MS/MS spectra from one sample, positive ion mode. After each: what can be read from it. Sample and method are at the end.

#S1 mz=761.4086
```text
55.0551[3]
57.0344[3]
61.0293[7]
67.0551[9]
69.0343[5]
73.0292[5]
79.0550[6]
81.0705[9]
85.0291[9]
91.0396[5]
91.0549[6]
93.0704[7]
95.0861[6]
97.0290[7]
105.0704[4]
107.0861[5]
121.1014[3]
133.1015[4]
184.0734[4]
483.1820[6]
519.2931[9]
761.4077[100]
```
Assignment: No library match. No confident formula. Fragments with one fitting formula: 97.0290 C5H5O2+, 95.0861 C7H11+, 93.0704 C7H9+. Energy setting: 27.5.

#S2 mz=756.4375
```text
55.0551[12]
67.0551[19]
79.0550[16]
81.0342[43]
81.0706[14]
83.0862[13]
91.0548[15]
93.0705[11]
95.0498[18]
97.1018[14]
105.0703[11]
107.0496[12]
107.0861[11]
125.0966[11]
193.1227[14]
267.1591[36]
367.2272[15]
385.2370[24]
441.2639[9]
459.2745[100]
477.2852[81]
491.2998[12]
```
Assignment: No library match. Ranked ion formulas (unconfirmed): C39H68NO9P2+ (83% of fragment height). Fragments with one fitting formula: 97.1018 C7H13+, 95.0498 C6H7O+, 91.0548 C7H7+. Energy setting: 27.5.

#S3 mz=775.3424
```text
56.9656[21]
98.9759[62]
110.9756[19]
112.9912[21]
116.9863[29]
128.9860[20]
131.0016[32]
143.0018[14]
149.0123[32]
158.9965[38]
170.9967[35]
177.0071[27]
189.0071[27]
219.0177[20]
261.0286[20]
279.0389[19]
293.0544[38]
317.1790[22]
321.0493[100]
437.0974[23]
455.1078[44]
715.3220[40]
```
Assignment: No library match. No confident formula. Mass differences fit C2H4O2 to 715.3220. Energy setting: 27.5.

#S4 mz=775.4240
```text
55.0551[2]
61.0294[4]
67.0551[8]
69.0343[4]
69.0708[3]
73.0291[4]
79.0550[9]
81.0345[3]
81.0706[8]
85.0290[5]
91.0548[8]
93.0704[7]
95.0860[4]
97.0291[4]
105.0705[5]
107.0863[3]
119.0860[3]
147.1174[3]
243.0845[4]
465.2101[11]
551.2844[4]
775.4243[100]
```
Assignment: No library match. No confident formula. Fragments with one fitting formula: 105.0705 C8H9+, 93.0704 C7H9+, 91.0548 C7H7+. Energy setting: 27.5.

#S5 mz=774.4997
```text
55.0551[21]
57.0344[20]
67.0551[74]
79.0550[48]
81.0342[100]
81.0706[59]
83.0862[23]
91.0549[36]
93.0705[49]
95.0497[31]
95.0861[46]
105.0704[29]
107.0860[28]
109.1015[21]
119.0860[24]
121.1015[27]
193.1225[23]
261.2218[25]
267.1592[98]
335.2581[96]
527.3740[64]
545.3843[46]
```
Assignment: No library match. No confident formula. Fragments with one fitting formula: 95.0861 C7H11+, 93.0705 C7H9+, 91.0549 C7H7+. Energy setting: 27.5.

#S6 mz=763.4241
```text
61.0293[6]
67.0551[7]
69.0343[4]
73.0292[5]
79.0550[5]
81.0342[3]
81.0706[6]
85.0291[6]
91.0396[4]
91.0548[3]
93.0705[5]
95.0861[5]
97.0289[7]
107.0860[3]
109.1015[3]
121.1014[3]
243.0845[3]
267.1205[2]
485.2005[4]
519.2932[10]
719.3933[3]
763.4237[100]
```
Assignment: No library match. No confident formula. Fragments with one fitting formula: 97.0289 C5H5O2+, 95.0861 C7H11+, 93.0705 C7H9+. Energy setting: 27.5.

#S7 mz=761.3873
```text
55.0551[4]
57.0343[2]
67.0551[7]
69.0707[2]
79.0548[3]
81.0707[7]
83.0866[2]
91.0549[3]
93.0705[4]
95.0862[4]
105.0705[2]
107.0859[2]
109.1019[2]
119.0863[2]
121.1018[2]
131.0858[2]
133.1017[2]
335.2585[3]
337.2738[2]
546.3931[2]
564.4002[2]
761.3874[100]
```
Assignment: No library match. No confident formula. Fragments with one fitting formula: 95.0862 C7H11+, 93.0705 C7H9+, 79.0548 C6H7+. Energy setting: 27.5.

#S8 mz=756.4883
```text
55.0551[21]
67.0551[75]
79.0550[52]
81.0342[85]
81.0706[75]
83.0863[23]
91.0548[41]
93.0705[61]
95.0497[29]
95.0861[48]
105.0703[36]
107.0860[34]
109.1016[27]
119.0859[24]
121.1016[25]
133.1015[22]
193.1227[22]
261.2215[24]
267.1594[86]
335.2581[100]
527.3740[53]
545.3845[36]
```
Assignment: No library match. No confident formula. Fragments with one fitting formula: 95.0861 C7H11+, 93.0705 C7H9+, 91.0548 C7H7+. Energy setting: 27.5.

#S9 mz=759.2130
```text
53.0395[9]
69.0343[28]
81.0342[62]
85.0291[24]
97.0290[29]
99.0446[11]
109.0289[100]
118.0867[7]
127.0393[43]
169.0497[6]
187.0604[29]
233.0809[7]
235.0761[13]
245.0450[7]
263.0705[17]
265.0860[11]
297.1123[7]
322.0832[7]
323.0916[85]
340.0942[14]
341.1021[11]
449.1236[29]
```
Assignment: Ion formula probably C36H39O18+. Energy setting: 27.5.

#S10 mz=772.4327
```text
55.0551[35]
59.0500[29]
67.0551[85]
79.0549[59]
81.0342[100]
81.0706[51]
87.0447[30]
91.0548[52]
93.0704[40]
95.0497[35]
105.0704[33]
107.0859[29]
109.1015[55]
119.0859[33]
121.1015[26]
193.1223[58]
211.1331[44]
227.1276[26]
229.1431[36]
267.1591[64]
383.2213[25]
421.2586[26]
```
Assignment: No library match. No confident formula. Fragments with one fitting formula: 109.1015 C8H13+, 93.0704 C7H9+, 91.0548 C7H7+. Energy setting: 27.5.

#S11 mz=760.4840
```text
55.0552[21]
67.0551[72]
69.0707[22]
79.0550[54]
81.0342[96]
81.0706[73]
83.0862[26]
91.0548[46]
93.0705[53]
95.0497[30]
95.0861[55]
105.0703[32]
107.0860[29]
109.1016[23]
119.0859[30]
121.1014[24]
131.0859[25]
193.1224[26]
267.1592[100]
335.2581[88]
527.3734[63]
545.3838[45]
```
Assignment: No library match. No confident formula. Fragments with one fitting formula: 95.0861 C7H11+, 93.0705 C7H9+, 91.0548 C7H7+. Energy setting: 27.5.

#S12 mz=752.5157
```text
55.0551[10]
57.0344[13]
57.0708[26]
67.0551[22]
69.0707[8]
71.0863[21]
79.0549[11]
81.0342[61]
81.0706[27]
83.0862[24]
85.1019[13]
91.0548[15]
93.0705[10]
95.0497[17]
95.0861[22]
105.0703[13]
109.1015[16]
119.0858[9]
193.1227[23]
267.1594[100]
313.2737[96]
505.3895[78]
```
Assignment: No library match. No confident formula. Fragments with one fitting formula: 109.1015 C8H13+, 95.0861 C7H11+, 95.0497 C6H7O+. Energy setting: 27.5.

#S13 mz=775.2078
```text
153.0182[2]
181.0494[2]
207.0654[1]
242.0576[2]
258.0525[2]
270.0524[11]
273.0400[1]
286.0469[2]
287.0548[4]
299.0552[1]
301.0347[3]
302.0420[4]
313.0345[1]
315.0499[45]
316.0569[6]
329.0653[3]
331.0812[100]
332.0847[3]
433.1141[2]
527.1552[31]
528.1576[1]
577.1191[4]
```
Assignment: Likely COc1cc(C(O)C(CO)Oc2c(OC)cc(-c3cc(=O)c4c(O)cc(OC5OC(COC(=O)CC(=O)O)C(O)C(O)C5O)cc4o3)cc2OC)ccc1O or a close isomer (C36H38O19, [M+H]+). Energy setting: 27.5.
Candidates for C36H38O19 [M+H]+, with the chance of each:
  COc1cc(C(O)C(CO)Oc2c(OC)cc(-c3cc(=O)c4c(O)cc(OC5OC(COC(=O)CC(=O)O)C(O)C(O)C5O)cc4o3)cc2OC)ccc1O, p=0.37
  something else, p=0.63

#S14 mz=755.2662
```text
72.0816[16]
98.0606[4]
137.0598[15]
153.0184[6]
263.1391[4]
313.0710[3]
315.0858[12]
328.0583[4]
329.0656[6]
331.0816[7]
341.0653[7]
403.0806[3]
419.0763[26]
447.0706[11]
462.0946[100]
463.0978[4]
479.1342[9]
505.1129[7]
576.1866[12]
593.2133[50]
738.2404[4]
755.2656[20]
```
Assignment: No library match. Ranked ion formulas (unconfirmed): C37H43N2O15+ (89% of fragment height). Mass differences fit C6H10O5 to 593.2133. Energy setting: 27.5.

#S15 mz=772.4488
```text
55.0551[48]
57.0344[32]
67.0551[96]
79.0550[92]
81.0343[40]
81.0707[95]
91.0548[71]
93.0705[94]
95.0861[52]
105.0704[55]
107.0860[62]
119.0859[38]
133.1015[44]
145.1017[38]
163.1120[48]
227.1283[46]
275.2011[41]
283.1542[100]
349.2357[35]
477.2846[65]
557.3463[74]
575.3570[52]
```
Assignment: Ion formula probably C39H66NO14+. Energy setting: 27.5.

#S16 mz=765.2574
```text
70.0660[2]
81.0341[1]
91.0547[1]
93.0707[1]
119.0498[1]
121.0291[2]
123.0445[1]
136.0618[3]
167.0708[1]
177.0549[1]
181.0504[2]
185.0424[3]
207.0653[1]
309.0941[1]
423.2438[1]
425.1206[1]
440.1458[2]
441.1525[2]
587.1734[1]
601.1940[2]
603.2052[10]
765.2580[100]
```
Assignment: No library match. No confident formula. Mass differences fit C6H10O5 to 603.2052, C12H20O10 to 441.1525. Fragments with one fitting formula: 167.0708 C9H11O3+, 136.0618 C5H6N5+, 81.0341 C5H5O+. Energy setting: 27.5.

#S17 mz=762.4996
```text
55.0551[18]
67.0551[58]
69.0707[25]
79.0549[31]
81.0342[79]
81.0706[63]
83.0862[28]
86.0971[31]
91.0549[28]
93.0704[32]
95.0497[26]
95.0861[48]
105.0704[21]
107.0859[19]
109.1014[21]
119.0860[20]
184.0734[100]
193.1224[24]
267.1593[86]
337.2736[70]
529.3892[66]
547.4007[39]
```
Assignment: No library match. No confident formula. Fragments with one fitting formula: 95.0861 C7H11+, 93.0704 C7H9+, 91.0549 C7H7+. Energy setting: 27.5.

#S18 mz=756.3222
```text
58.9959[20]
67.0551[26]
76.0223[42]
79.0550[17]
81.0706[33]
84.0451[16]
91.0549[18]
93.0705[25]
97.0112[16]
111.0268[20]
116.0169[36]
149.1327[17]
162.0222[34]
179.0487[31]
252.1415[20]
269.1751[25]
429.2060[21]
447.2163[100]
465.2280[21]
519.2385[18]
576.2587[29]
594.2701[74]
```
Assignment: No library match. No confident formula. Mass differences fit C6H10O5 to 594.2701, C6H12O6 to 576.2587. Fragments with one fitting formula: 149.1327 C11H17+, 93.0705 C7H9+, 91.0549 C7H7+. Energy setting: 27.5.

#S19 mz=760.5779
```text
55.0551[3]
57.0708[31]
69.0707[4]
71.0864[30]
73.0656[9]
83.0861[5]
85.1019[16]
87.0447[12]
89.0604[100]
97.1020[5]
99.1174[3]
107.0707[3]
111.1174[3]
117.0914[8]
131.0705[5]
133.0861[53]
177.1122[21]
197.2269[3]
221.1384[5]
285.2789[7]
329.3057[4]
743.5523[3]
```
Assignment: [M+NH4]+ of C38H78O13; a weak lead is CCCCCCCCCCCCCCOCCOCCOCCOCCOCCOCCOCCOCCOCCOCCOCCOCCO or something close to it. Class: Organooxygen compounds. Energy setting: 27.5.
Candidates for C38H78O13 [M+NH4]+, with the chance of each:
  CCCCCCCCCCCCCCOCCOCCOCCOCCOCCOCCOCCOCCOCCOCCOCCOCCO, p=0.53
  something else, p=0.47

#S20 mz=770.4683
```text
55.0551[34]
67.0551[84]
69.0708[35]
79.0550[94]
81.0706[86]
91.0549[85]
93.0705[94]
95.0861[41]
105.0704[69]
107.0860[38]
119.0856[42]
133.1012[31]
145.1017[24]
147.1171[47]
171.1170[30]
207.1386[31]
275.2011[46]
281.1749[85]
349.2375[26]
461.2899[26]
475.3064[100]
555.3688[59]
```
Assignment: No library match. No confident formula. Fragments with one fitting formula: 105.0704 C8H9+, 93.0705 C7H9+, 91.0549 C7H7+. Energy setting: 27.5.

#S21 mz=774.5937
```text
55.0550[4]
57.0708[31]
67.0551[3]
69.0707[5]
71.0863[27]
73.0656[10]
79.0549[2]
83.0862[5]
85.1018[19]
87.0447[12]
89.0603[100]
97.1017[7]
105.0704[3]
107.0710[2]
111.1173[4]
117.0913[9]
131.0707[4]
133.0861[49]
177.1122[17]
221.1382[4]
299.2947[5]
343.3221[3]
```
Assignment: [M+NH4]+ of C39H80O13; a weak lead is CCCCCCCCCCCCCCCOCCOCCOCCOCCOCCOCCOCCOCCOCCOCCOCCOCCO or something close to it. Energy setting: 27.5.
Candidates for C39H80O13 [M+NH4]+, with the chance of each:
  CCCCCCCCCCCCCCCOCCOCCOCCOCCOCCOCCOCCOCCOCCOCCOCCOCCO, p=0.56
  something else, p=0.44

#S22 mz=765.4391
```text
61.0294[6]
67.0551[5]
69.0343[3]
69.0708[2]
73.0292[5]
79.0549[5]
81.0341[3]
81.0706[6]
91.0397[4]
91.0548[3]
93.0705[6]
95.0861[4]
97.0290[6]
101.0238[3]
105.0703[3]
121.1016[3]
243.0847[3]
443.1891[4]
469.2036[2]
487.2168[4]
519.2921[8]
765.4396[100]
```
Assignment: Ion C39H66NaO13+, likely [M+Na]+ of C39H66O13; structure open. Energy setting: 27.5.

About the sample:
Study organism: Phyllostachys edulis
Acquired on: Q Exactive
Title: Reference metabolome of Phyllostachys edulis, several tissues, redundant spectra removed
